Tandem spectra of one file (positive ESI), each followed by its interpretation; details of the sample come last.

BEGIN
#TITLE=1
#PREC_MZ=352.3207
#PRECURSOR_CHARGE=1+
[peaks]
(57.0701,19) C4H9+;
(67.0544,46) C5H7+;
(69.0699,22) C5H9+;
(81.0698,75) C6H9+;
(83.0855,20) C6H11+;
(95.0854,95) C7H11+;
(97.1011,16) C7H13+;
(101.0595,19) C5H9O2+;
(107.0854,10) C8H11+;
(109.1011,48) C8H13+;
(123.1168,38) C9H15+;
(137.1324,21) C10H17+;
(284.0849,25);
(312.3242,34);
(317.2845,18) C22H37O+ (H2O + NH3 lost);
(335.2941,100) C22H39O2+ (NH3 lost);
(336.2960,17);
(352.3254,34)
END
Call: Tentatively the lipid FA 22:3 (C22H38O2, [M+NH4]+). Retention 667 s.

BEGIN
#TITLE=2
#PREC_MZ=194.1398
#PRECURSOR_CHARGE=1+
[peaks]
(59.0606,23) C2H7N2+;
(83.0603,31) C4H7N2+;
(89.0596,30);
(109.0760,25) C6H9N2+ (C3H7N3 lost);
(110.0712,49) C5H8N3+ (C4H8N2 lost);
(111.0440,24);
(111.0916,50) C6H11N2+ (C3H5N3 lost);
(112.0870,48) C5H10N3+ (C4H6N2 lost);
(124.0870,24) C6H10N3+ (C3H6N2 lost);
(125.0597,54);
(136.0868,84) C7H10N3+ (C2H6N2 lost);
(150.1023,21) C8H12N3+ (CH4N2 lost);
(151.0976,44) C7H11N4+ (C2H5N lost);
(152.1181,32) C8H14N3+ (CH2N2 lost);
(153.0545,100);
(153.1132,57) C7H13N4+ (C2H3N lost);
(177.1131,53);
(194.1402,86) C9H16N5+ precursor
END
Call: Ion formula probably C9H16N5+. Retention 664 s.

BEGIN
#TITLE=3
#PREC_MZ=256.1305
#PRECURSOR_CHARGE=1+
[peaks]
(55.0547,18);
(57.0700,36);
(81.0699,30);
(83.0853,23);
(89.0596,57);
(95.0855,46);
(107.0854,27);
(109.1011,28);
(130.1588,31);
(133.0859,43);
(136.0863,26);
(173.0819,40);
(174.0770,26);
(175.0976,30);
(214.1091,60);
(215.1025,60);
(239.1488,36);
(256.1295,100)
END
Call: By mass alone: 174.0770 C8H8N5+, 173.0819 C9H9N4+, 136.0863 C7H10N3+, 133.0859 C6H13O3+, 130.1588 C8H20N+, 109.1011 C8H13+, 107.0854 C8H11+, 95.0855 C7H11+, 89.0596 C4H9O2+, 83.0853 C6H11+, 81.0699 C6H9+, 57.0700 C4H9+. Often a marker: 133.0859 (polyethylene glycol unit), 89.0596 (polyethylene glycol unit); isomers are possible. No formula scored well. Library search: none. Retention 648 s.

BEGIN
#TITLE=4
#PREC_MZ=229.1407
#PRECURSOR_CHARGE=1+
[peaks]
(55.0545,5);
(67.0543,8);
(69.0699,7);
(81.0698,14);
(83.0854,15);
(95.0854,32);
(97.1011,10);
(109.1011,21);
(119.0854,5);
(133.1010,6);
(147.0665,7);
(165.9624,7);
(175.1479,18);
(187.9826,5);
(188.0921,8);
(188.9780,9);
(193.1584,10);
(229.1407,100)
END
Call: No formula scored well. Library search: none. Retention 661 s.

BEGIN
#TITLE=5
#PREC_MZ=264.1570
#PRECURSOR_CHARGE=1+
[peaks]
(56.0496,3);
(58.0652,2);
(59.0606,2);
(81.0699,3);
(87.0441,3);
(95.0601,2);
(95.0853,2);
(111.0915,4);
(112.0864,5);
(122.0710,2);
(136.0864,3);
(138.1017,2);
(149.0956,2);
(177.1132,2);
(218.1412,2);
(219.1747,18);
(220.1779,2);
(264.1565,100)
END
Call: By mass alone: 149.0956 C10H13O+, 112.0864 C5H10N3+, 111.0915 C6H11N2+, 95.0853 C7H11+, 87.0441 C4H7O2+, 81.0699 C6H9+, 59.0606 C2H7N2+, 58.0652 C3H8N+, 56.0496 C3H6N+. No formula scored well. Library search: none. Retention 661 s.

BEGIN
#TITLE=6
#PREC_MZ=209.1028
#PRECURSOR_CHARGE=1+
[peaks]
(81.0698,17) C6H9+;
(97.0758,18) C5H9N2+;
(110.0712,18) C5H8N3+ (C4H5NO2 lost);
(111.0915,23) C6H11N2+ (C3H2N2O2 lost);
(112.0870,18) C5H10N3+ (C4H3NO2 lost);
(122.0712,22) C6H8N3+ (C3H5NO2 lost);
(123.0800,18);
(124.0868,18) C6H10N3+ (C3H3NO2 lost);
(125.0819,17) C5H9N4+ (C4H4O2 lost);
(141.0545,33);
(150.1023,35) C8H12N3+ (CHNO2 lost);
(163.0977,66) C8H11N4+ (CH2O2 lost);
(164.0816,20) C8H10N3O+ (CH3NO lost);
(166.1087,16);
(167.0926,18) C7H11N4O+ (C2H2O lost);
(169.0492,100);
(191.1287,17);
(209.1031,21) C9H13N4O2+ precursor
END
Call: Ion formula probably C9H13N4O2+. This scan alone may not settle the call. Retention 665 s.

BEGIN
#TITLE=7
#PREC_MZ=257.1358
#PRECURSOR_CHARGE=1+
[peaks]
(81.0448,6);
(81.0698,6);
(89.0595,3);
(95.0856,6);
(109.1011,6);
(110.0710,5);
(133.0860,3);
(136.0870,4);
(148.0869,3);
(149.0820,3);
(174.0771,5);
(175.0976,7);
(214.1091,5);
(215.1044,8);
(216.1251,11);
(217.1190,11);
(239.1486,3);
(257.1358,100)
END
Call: By mass alone: 149.0820 C7H9N4+, 148.0869 C8H10N3+, 136.0870 C7H10N3+, 133.0860 C6H13O3+, 110.0710 C5H8N3+, 95.0856 C7H11+, 89.0595 C4H9O2+, 81.0698 C6H9+, 81.0448 C4H5N2+. Often a marker: 133.0860 (polyethylene glycol unit), 110.0710 (histidine immonium), 89.0595 (polyethylene glycol unit); isomers are possible. No formula scored well. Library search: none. Retention 666 s.

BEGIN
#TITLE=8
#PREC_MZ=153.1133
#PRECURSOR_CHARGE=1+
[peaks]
(70.0651,12) C4H8N+ (C3H5N3 lost);
(83.0603,11) C4H7N2+ (C3H6N2 lost);
(85.0759,12) C4H9N2+ (C3H4N2 lost);
(88.0041,19);
(89.0018,21);
(95.0602,19) C5H7N2+ (C2H6N2 lost);
(98.0071,13);
(110.0712,26) C5H8N3+ (C2H5N lost);
(111.0201,68);
(111.0439,10);
(111.0797,15);
(111.0915,31) C6H11N2+ (CH2N2 lost);
(112.0178,100);
(112.0504,15);
(112.0868,87) C5H10N3+ (C2H3N lost);
(113.0164,11);
(136.0868,33) C7H10N3+ (NH3 lost);
(153.1131,66) C7H13N4+ precursor
END
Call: Composition C7H13N4+; not identified further. Retention 666 s.

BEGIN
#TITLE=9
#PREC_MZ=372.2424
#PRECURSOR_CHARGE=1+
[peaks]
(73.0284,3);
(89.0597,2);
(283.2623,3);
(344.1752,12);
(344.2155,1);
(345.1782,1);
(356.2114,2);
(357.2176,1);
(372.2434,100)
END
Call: Ion formula probably C25H30N3+. Retention 664 s.

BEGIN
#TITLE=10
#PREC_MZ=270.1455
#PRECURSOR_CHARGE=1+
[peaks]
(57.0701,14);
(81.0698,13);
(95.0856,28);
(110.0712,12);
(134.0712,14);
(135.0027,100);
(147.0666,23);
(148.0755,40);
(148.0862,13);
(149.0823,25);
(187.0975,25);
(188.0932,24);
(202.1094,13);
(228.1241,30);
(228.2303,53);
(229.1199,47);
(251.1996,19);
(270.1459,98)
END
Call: By mass alone: 149.0823 C7H9N4+, 147.0666 C7H7N4+, 134.0712 C7H8N3+, 110.0712 C5H8N3+, 95.0856 C7H11+, 81.0698 C6H9+, 57.0701 C4H9+. No formula scored well. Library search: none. Retention 671 s.

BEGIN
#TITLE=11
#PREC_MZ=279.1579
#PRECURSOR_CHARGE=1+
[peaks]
(57.0701,8) C4H9+;
(59.0494,11) C3H7O+;
(87.0440,14) C4H7O2+;
(90.9764,13);
(110.0711,5);
(149.0232,100) C8H5O3+;
(167.0337,5) C8H7O4+;
(219.0569,12);
(234.1467,20);
(279.1576,12) C16H23O4+ precursor
END
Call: C16H23O4+; most likely C16H22O4 as [M+H]+. No structure assigned. Class: Benzene and substituted derivatives. Retention 666 s.
Possible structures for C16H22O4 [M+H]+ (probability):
Dibutyl phthalate, CCCCOC(=O)c1ccccc1C(=O)OCCCC: 0.20
MEHP, CCCCC(CC)COC(=O)c1ccccc1C(=O)O: 0.11
Diisobutyl phthalate, CC(C)COC(=O)c1ccccc1C(=O)OCC(C)C: 0.10
Octyl hydrogen phthalate, CCCCCCCCOC(=O)c1ccccc1C(=O)O: 0.04
none of these: 0.55

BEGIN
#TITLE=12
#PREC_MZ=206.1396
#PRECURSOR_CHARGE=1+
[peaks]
(73.0648,28);
(83.0603,21) C4H7N2+;
(95.0602,21) C5H7N2+;
(112.0870,29) C5H10N3+ (C5H6N2 lost);
(115.9640,22);
(116.0528,22);
(122.0712,33) C6H8N3+ (C4H8N2 lost);
(124.0868,36) C6H10N3+ (C4H6N2 lost);
(137.0820,50) C6H9N4+ (C4H7N lost);
(148.0865,40) C8H10N3+ (C2H6N2 lost);
(163.0976,37) C8H11N4+ (C2H5N lost);
(164.0931,33) C7H10N5+ (C3H6 lost);
(165.0769,31);
(165.1132,73) C8H13N4+ (C2H3N lost);
(179.0925,26);
(189.1131,41) C10H13N4+ (NH3 lost);
(191.1429,20);
(206.1402,100) C10H16N5+ precursor
END
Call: Ion formula probably C10H16N5+. Retention 652 s.

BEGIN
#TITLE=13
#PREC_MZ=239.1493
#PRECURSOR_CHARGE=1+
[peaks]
(73.0282,11) C3H5O2+;
(81.0699,12) C6H9+;
(89.0596,100) C4H9O2+ from *CCOCCO;
(91.0539,11) C7H7+;
(95.0490,11) C6H7O+;
(95.0855,18) C7H11+;
(109.1009,14) C8H13+;
(130.0863,11);
(130.1588,12);
(133.0858,48) C6H13O3+ from *CCOCCOCCO;
(151.0970,10) C6H15O4+ from *OCCOCCOCCO;
(153.0904,10) C9H13O2+ (CH10O4 lost);
(163.0747,10);
(195.1225,14) C8H19O5+ (C2H4O lost);
(198.0764,30);
(199.0845,10);
(221.1168,9);
(239.1465,6) C10H23O6+ precursor
END
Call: [M+H]+ of C10H22O6, probably pentaethylene glycol, OCCOCCOCCOCCOCCO. This scan alone may not settle the call. Retention 662 s.
Possible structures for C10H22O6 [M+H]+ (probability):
pentaethylene glycol, OCCOCCOCCOCCOCCO: 0.71
none of these: 0.29

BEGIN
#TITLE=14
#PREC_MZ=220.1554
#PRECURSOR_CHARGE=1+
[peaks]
(59.0606,11) C2H7N2+;
(98.0714,13) C4H8N3+;
(109.0759,11) C6H9N2+;
(110.0711,19) C5H8N3+;
(111.0915,11) C6H11N2+;
(112.0869,21) C5H10N3+;
(124.0867,11) C6H10N3+ (C5H8N2 lost);
(136.0869,20) C7H10N3+ (C4H8N2 lost);
(137.0821,56) C6H9N4+ (C5H9N lost);
(138.1024,15) C7H12N3+ (C4H6N2 lost);
(161.0822,18) C8H9N4+ (C3H9N lost);
(162.1020,12) C9H12N3+ (C2H6N2 lost);
(177.1133,17);
(178.1085,35) C8H12N5+ (C3H6 lost);
(179.0926,100);
(179.1264,11);
(203.1287,9) C11H15N4+ (NH3 lost);
(220.1549,32) C11H18N5+ precursor
END
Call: Ion formula probably C11H18N5+. Retention 646 s.

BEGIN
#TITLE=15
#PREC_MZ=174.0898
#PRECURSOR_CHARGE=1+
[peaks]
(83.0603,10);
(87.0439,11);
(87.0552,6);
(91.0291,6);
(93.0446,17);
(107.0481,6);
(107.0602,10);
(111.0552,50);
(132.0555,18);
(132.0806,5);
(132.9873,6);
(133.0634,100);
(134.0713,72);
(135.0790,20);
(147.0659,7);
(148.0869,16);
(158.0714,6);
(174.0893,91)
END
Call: By mass alone: 158.0714 C9H8N3+, 147.0659 C7H7N4+, 134.0713 C7H8N3+, 132.0806 C9H10N+, 132.0555 C7H6N3+, 107.0602 C6H7N2+. No formula scored well. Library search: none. Retention 667 s.

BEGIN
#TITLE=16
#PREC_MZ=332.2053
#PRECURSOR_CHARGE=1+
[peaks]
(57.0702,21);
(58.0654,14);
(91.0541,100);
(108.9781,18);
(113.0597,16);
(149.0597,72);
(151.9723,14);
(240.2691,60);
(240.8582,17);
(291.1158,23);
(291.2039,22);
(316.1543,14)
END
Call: By mass alone: 113.0597 C6H9O2+, 91.0541 C7H7+, 58.0654 C3H8N+, 57.0702 C4H9+. Often a marker: 91.0541 (benzyl or tropylium); isomers are possible. No formula scored well. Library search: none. Retention 672 s.

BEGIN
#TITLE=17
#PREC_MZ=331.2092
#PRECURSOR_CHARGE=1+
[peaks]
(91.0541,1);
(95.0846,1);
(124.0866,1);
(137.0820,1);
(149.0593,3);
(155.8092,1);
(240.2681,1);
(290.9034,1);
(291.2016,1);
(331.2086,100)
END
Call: By mass alone: 137.0820 C6H9N4+, 124.0866 C6H10N3+, 91.0541 C7H7+. Often a marker: 91.0541 (benzyl or tropylium); isomers are possible. No formula scored well. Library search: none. Retention 673 s.

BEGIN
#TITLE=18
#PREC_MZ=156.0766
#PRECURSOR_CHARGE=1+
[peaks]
(69.0447,33) C3H5N2+ (C3H5NO2 lost);
(70.0651,9) C4H8N+ (C2H2N2O2 lost);
(72.0807,7) C4H10N+ (C2N2O2 lost);
(85.0759,7) C4H9N2+ (C2HNO2 lost);
(97.0759,14) C5H9N2+ (CHNO2 lost);
(98.0474,45);
(98.0963,11);
(110.0712,100) C5H8N3+ histidine immonium;
(111.0915,11);
(112.0869,10) C5H10N3+ (CO2 lost);
(114.0661,6) C4H8N3O+ (C2H2O lost);
(114.0912,19);
(114.1025,17);
(115.0501,9) C4H7N2O2+ (C2H3N lost);
(138.1023,12);
(139.0740,43) C6H9N3O+•;
(139.1225,5);
(156.0763,7) C6H10N3O2+ precursor
END
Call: [M+H]+ of C6H9N3O2, probably histidine, NC(Cc1c[nH]cn1)C(=O)O. Retention 647 s.
Possible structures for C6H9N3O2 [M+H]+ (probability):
histidine, NC(Cc1c[nH]cn1)C(=O)O: 0.76
none of these: 0.24

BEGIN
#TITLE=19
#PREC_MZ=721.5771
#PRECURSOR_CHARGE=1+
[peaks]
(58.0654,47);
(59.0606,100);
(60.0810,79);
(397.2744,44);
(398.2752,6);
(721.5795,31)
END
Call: Ion formula probably C42H82NaO5S+. Another ion of the same compound would help confirm this. Some main peaks are unassigned, so the spectrum may be mixed. Retention 672 s.

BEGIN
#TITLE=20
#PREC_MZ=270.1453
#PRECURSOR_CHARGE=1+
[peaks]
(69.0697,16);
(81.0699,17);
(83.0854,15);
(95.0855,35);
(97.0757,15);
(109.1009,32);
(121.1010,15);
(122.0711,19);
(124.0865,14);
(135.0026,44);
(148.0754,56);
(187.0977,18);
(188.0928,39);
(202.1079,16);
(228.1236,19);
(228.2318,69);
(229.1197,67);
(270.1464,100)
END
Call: Mass differences fit C6H10O4 to 124.0865. By mass alone: 124.0865 C6H10N3+, 122.0711 C6H8N3+, 121.1010 C9H13+, 109.1009 C8H13+, 97.0757 C5H9N2+, 95.0855 C7H11+, 83.0854 C6H11+, 81.0699 C6H9+, 69.0697 C5H9+. No formula scored well. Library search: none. Retention 648 s.

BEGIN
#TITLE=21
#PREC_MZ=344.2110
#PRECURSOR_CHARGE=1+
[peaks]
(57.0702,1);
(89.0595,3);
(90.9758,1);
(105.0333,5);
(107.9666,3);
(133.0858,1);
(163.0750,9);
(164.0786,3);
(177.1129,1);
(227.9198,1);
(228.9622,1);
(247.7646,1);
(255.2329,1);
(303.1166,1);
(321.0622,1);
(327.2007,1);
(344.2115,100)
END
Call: By mass alone: 133.0858 C6H13O3+, 89.0595 C4H9O2+, 57.0702 C4H9+. Often a marker: 89.0595 (polyethylene glycol unit); isomers are possible. No formula scored well. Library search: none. Retention 656 s.

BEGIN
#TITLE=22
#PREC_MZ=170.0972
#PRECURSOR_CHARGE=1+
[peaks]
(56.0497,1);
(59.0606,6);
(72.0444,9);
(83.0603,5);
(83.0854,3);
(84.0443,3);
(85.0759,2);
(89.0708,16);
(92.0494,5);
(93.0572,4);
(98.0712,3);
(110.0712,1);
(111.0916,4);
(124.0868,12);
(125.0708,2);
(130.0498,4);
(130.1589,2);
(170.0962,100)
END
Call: Ion formula probably C12H12N+. Retention 668 s.

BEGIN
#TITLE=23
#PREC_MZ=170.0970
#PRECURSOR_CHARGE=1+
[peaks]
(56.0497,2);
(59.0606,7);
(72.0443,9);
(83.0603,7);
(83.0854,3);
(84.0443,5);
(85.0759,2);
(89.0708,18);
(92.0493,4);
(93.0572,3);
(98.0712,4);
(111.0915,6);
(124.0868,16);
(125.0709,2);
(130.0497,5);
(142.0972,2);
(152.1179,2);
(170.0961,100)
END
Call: Ion formula probably C12H12N+. Retention 646 s.

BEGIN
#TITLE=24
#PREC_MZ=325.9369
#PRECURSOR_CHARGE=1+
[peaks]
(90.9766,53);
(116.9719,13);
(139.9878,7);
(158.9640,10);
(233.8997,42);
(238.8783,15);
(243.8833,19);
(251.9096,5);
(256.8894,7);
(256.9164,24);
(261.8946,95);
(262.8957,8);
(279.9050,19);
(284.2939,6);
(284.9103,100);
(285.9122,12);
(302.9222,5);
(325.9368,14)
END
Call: Reads as inorganic or metal-containing ion. Retention 670 s.

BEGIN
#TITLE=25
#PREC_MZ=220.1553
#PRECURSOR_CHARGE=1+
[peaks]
(97.0761,12) C5H9N2+;
(98.0713,13) C4H8N3+;
(109.0761,15) C6H9N2+;
(110.0714,19) C5H8N3+;
(111.0916,15) C6H11N2+;
(112.0870,23) C5H10N3+;
(124.0870,12) C6H10N3+ (C5H8N2 lost);
(136.0869,23) C7H10N3+ (C4H8N2 lost);
(137.0821,58) C6H9N4+ (C5H9N lost);
(138.1024,15) C7H12N3+ (C4H6N2 lost);
(151.0977,13) C7H11N4+ (C4H7N lost);
(161.0819,18) C8H9N4+ (C3H9N lost);
(177.1136,20);
(178.1086,40) C8H12N5+ (C3H6 lost);
(179.0926,100);
(179.1275,15);
(203.1291,13) C11H15N4+ (NH3 lost);
(220.1553,44) C11H18N5+ precursor
END
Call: Ion formula probably C11H18N5+. Retention 670 s.

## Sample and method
Source given for the study: built environment
Mass spectrometer: Q Exactive
Preparation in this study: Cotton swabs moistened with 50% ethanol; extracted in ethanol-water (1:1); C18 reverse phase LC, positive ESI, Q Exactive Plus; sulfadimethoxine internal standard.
Method: C18 positive ESI Q Exactive Plus
Material: linoleum surface swab
Setting: office building
Surface location: floor_addIfOfficeOrLab
Extract: 50% ethanol
Title: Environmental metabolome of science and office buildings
Tags: built environment
Repository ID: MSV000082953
